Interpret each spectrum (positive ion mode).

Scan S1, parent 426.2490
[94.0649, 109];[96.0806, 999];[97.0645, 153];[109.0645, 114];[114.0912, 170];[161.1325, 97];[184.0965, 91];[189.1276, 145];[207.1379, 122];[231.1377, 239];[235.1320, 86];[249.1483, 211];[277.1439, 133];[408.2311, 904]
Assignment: Ion C22H36NO7+, likely [M+H]+ of C22H35NO7; structure open. Observed at 9.5 min.
Peaks: 277.1439: C16H21O4+; 249.1483: C15H21O3+; 235.1320: C14H19O3+; 231.1377: C15H19O2+; 207.1379: C13H19O2+; 189.1276: C13H17O+; 184.0965: C9H14NO3+; 161.1325: C12H17+; 114.0912: C6H12NO+; 109.0645: C7H9O+; 97.0645: C6H9O+; 96.0806: C6H10N+; 94.0649: C6H8N+

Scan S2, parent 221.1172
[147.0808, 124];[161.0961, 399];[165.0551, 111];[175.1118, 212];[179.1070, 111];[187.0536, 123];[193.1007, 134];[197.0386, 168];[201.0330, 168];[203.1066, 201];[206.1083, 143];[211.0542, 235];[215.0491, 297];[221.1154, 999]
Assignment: Losses from the precursor: H2O to 203.1066, CH2O2 to 175.1118, C4H8 to 165.0551, C2H4O2 to 161.0961. Formula: undetermined. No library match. Observed at 9.5 min.

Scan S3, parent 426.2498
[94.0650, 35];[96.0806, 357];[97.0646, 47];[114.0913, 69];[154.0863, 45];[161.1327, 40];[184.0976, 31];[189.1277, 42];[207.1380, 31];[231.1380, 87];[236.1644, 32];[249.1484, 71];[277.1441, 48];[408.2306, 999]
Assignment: Best ion formula, uncertain: C22H36NO7+. This scan alone may not settle the call. Much of the strong signal is not assigned to this ion. Observed at 9.5 min.

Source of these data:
Source given for the study: environmental samples
Instrument: Q Exactive
Preparation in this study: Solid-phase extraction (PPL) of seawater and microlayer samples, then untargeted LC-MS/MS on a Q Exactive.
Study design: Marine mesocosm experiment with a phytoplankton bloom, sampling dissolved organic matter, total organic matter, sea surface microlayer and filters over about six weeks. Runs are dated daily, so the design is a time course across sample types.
Run details: setting: seaspray mesocosm; material: total organic matter; extract: solid-phase extraction (PPL)
Study: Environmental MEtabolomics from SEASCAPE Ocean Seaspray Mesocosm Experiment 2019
